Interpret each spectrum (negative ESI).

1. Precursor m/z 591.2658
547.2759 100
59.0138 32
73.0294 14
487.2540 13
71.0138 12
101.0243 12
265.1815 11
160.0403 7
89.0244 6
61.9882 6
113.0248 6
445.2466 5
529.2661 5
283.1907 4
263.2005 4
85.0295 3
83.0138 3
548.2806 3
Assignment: Ion C27H43O14-, likely [M-H]- of C27H44O14; structure open. (p = 0.84). CE 27.5.
Peak formulas, by exact mass: 59.0138 = C2H3O2- | 71.0138 = C3H3O2- | 73.0294 = C3H5O2- | 89.0244 = C3H5O3- | 101.0243 = C4H5O3- | 113.0248 = C5H5O3- | 265.1815 = C16H25O3- | 283.1907 = C16H27O4- | 487.2540 = C24H39O10- (C3H4O4 lost) | 529.2661 = C26H41O11- (CH2O3 lost) | 547.2759 = C26H43O12- (CO2 lost)

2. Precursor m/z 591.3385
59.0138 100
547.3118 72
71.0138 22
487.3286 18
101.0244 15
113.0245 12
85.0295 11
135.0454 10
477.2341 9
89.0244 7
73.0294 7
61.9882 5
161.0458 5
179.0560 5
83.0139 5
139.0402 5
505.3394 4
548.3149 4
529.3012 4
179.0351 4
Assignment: Ion C29H51O12-, likely [M-H]- of C29H52O12; structure open. (p = 0.83). CE 27.5.
Peak formulas, by exact mass: 59.0138 = C2H3O2- | 71.0138 = C3H3O2- | 73.0294 = C3H5O2- | 83.0139 = C4H3O2- | 85.0295 = C4H5O2- | 89.0244 = C3H5O3- | 101.0244 = C4H5O3- | 113.0245 = C5H5O3- | 135.0454 = C8H7O2- | 139.0402 = C7H7O3- | 161.0458 = C6H9O5- | 179.0560 = C6H11O6- | 477.2341 = C22H37O11- (C7H14O lost) | 487.3286 = C26H47O8- (C3H4O4 lost) | 505.3394 = C26H49O9- (C3H2O3 lost) | 547.3118 = C27H47O11- (C2H4O lost)

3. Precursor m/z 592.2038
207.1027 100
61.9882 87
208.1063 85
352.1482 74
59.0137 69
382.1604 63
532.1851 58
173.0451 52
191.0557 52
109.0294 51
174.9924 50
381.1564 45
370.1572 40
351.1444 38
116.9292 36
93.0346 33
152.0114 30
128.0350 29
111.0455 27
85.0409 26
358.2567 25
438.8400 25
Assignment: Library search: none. No formula scored well. By mass alone: 128.0350 C5H6NO3-, 111.0455 C6H7O2-, 109.0294 C6H5O2-, 93.0346 C6H5O-, 85.0409 C3H5N2O-, 59.0137 C2H3O2-. Often a marker: 93.0346 (phenolate); isomers are possible. CE 27.5.

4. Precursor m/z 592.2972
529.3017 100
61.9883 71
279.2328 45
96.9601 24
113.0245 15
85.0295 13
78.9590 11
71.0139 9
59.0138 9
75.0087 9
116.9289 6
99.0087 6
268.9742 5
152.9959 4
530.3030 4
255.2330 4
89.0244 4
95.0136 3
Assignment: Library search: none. No formula scored well. By mass alone: 113.0245 C5H5O3-, 99.0087 C4H3O3-, 85.0295 C4H5O2-, 75.0087 C2H3O3-, 71.0139 C3H3O2-, 59.0138 C2H3O2-. Often a marker: 113.0245 (hexuronic acid or hexose fragment); isomers are possible. CE 27.5.

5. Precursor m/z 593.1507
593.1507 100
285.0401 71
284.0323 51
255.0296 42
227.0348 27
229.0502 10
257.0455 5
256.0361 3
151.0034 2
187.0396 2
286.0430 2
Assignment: Tentatively kaempferol-3-O-rutinoside, CC1OC(OCC2OC(Oc3c(-c4ccc(O)cc4)oc4cc(O)cc(O)c4c3=O)C(O)C(O)C2O)C(O)C(O)C1O or a related isomer (C27H30O15, [M-H]-). (p = 0.67). CE 27.5.
Possible structures for C27H30O15 [M-H]- (probability): kaempferol-3-O-rutinoside, CC1OC(OCC2OC(Oc3c(-c4ccc(O)cc4)oc4cc(O)cc(O)c4c3=O)C(O)C(O)C2O)C(O)C(O)C1O: 0.67 | Kaempferol-3-O-glucoside-3''-rhamnoside, CC1OC(OC2C(O)C(CO)OC(Oc3c(-c4ccc(O)cc4)oc4cc(O)cc(O)c4c3=O)C2O)C(O)C(O)C1O: 0.03 | Kaempferol-7-O-neohesperidoside, CC1OC(OC2C(Oc3c(-c4ccc(O)cc4)oc4cc(O)cc(O)c4c3=O)OC(CO)C(O)C2O)C(O)C(O)C1O: 0.03 | none of these: 0.27
Peak formulas, by exact mass: 227.0348 = C13H7O4- | 229.0502 = C13H9O4- | 257.0455 = C14H9O5- | 284.0323 = C15H8O6-• | 285.0401 = C15H9O6- | 593.1507 = C27H29O15- (precursor)

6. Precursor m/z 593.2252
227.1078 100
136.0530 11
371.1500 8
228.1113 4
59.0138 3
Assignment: Tentative composition C29H37O13-. (p = 0.89). CE 27.5.
Peak formulas, by exact mass: 136.0530 = C8H8O2-• | 227.1078 = C15H15O2- | 371.1500 = C21H23O6-

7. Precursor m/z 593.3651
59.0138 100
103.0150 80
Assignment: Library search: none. Tentative formulas, best first: C28H53N2O11- (84% of fragment height). Assuming C28H53N2O11-: fragment formulas: 103.0150 C2H3N2O3-, 59.0138 C2H3O2-. CE 27.5.

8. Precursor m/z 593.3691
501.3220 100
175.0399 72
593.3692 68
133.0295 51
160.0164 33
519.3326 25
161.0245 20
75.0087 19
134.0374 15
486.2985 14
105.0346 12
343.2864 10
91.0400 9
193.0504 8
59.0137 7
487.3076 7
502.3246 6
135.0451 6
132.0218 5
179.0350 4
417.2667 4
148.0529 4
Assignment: Tentative composition C33H53O9-. (p = 0.63). CE 27.5.
Peak formulas, by exact mass: 59.0137 = C2H3O2- | 75.0087 = C2H3O3- | 91.0400 = C3H7O3- | 105.0346 = C7H5O- | 133.0295 = C8H5O2- | 134.0374 = C8H6O2-• | 135.0451 = C8H7O2- | 161.0245 = C9H5O3- | 175.0399 = C10H7O3- | 193.0504 = C10H9O4- | 343.2864 = C20H39O4- | 486.2985 = C29H42O6-• | 487.3076 = C29H43O6- (C4H10O3 lost) | 501.3220 = C30H45O6- (C3H8O3 lost) | 519.3326 = C30H47O7- (C3H6O2 lost) | 593.3692 = C33H53O9- (precursor)

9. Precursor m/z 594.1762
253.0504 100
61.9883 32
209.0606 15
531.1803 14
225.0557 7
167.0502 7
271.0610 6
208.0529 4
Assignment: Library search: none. Tentative formulas, best first: C26H32N3O11S- (100% of fragment height). CE 27.5.

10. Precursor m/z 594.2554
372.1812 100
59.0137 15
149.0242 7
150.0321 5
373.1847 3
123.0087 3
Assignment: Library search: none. Tentative formulas, best first: C29H40NO12- (92% of fragment height). The first would be C29H41NO12 as [M-H]-. Assuming C29H40NO12-: assigned ions: 372.1812 C21H26NO5-, 149.0242 C8H5O3-, 59.0137 C2H3O2-. CE 27.5.

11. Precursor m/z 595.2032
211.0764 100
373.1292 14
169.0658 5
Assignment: Ion C28H35O14-, likely [M+CH3COO]- of C26H32O12; structure open. Likely class: Stilbenes. (p = 0.72). CE 27.5.
Peak formulas, by exact mass: 169.0658 = C12H9O- | 211.0764 = C14H11O2- | 373.1292 = C20H21O7-

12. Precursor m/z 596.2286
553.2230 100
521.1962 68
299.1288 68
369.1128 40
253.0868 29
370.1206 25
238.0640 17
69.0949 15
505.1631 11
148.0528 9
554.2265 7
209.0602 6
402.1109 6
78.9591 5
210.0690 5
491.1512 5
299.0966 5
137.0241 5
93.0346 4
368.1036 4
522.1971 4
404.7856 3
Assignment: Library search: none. No formula scored well. Mass differences fit HNCO to 553.2230, C2H5NO2 to 521.1962. CE 27.5.

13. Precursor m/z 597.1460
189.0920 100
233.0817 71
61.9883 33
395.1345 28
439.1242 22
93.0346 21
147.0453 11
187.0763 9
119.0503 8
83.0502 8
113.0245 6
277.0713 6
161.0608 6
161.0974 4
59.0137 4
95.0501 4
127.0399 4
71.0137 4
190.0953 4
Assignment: Tentative composition C26H29O16-. (p = 0.86). CE 27.5.
Peak formulas, by exact mass: 83.0502 = C5H7O- | 93.0346 = C6H5O- | 113.0245 = C5H5O3- | 119.0503 = C8H7O- | 147.0453 = C9H7O2- | 161.0608 = C10H9O2- | 161.0974 = C11H13O- | 187.0763 = C12H11O2- | 189.0920 = C12H13O2- | 233.0817 = C13H13O4- | 277.0713 = C14H13O6- | 395.1345 = C19H23O9- | 439.1242 = C20H23O11- (C6H6O5 lost)

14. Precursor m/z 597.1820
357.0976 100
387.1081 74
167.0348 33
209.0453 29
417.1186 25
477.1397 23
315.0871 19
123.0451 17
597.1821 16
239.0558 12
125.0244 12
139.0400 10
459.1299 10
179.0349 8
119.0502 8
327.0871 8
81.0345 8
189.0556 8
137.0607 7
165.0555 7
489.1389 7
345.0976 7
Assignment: [M-H]- of C27H34O15; best candidate, uncertain: Phloretin + C-Hex, C-Hex, O=C(CCc1ccc(O)cc1)c1c(O)c(C2OC(CO)C(O)C(O)C2O)c(O)c(C2OC(CO)C(O)C(O)C2O)c1O. (p = 0.53). CE 27.5.
Possible structures for C27H34O15 [M-H]- (probability): Phloretin + C-Hex, C-Hex, O=C(CCc1ccc(O)cc1)c1c(O)c(C2OC(CO)C(O)C(O)C2O)c(O)c(C2OC(CO)C(O)C(O)C2O)c1O: 0.53 | none of these: 0.47
Peak formulas, by exact mass: 81.0345 = C5H5O- | 119.0502 = C8H7O- | 123.0451 = C7H7O2- | 125.0244 = C6H5O3- | 137.0607 = C8H9O2- | 139.0400 = C7H7O3- | 165.0555 = C9H9O3- | 167.0348 = C8H7O4- | 179.0349 = C9H7O4- | 189.0556 = C11H9O3- | 209.0453 = C10H9O5- | 239.0558 = C11H11O6- | 315.0871 = C17H15O6- | 327.0871 = C18H15O6- | 345.0976 = C18H17O7- | 357.0976 = C19H17O7- | 387.1081 = C20H19O8- | 417.1186 = C21H21O9- (C6H12O6 lost) | 459.1299 = C23H23O10- (C4H10O5 lost) | 477.1397 = C23H25O11- (C4H8O4 lost) | 489.1389 = C24H25O11- (C3H8O4 lost) | 597.1821 = C27H33O15- (precursor)

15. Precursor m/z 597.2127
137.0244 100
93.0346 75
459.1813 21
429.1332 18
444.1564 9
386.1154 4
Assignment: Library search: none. Tentative formulas, best first: C35H33O9- (93% of fragment height). The first would be C35H34O9 as [M-H]-. Assuming C35H33O9-: fragment formulas: 459.1813 C28H27O6-, 429.1332 C26H21O6-, 137.0244 C7H5O3-, 93.0346 C6H5O-. CE 27.5.

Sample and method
Organism listed for the study: Stemona japonica
Acquired on: Q Exactive
Title: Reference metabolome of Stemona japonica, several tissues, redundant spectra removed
